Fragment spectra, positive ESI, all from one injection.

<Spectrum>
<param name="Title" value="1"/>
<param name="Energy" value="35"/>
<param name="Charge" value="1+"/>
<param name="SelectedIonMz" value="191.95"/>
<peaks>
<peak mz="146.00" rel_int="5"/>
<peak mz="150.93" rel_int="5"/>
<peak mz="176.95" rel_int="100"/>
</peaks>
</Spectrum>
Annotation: Reads as inorganic or metal-containing ion. RT = 11.4 min

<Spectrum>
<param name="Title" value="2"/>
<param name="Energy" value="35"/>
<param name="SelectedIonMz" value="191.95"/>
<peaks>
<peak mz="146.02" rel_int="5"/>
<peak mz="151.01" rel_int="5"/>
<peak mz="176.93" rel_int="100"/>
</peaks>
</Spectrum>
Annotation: Reads as inorganic or metal-containing ion. RT = 11.3 min

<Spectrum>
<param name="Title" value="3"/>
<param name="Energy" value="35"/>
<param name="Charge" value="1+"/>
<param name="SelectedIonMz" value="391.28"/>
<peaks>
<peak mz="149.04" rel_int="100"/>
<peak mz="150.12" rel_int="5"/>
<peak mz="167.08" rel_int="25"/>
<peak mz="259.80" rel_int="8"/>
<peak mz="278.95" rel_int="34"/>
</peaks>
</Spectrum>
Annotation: Ion formula probably C24H39O4+. A better scan would help confirm this. RT = 11.4 min

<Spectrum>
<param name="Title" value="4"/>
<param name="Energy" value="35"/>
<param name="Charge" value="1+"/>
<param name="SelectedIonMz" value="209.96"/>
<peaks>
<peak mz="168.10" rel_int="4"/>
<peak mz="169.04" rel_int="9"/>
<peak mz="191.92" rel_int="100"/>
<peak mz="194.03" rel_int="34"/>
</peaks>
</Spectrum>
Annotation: Reads as inorganic or metal-containing ion. A better scan would help confirm this. RT = 11.3 min

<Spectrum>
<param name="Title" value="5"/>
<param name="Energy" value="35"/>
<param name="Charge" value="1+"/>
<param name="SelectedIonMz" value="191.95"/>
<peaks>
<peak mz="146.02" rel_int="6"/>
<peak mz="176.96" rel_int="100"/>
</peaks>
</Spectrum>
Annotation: Reads as inorganic or metal-containing ion. RT = 11.3 min

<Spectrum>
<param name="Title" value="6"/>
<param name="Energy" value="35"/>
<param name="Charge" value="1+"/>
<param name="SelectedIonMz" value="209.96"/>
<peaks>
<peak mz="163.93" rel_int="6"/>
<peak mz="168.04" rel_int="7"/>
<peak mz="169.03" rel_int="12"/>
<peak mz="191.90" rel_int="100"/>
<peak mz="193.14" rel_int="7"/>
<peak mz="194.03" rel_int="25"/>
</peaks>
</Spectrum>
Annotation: Reads as inorganic or metal-containing ion. A better scan would help confirm this. RT = 11.4 min

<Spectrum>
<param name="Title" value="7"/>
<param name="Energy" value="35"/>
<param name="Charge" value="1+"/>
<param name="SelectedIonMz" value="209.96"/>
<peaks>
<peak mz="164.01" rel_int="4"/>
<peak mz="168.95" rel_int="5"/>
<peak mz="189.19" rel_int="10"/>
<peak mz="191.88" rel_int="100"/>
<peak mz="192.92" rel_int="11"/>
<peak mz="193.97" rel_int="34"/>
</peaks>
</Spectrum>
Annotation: Reads as inorganic or metal-containing ion. RT = 11.3 min

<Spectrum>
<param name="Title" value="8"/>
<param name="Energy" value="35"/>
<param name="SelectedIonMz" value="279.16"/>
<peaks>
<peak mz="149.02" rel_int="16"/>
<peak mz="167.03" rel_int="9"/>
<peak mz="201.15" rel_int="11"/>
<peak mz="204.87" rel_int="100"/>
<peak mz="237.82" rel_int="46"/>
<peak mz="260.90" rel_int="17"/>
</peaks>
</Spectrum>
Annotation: Ion formula probably C16H23O4+. The call may need more than this one scan. RT = 11.5 min

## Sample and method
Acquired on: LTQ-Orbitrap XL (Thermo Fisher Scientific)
Run details: a blank or control run
Data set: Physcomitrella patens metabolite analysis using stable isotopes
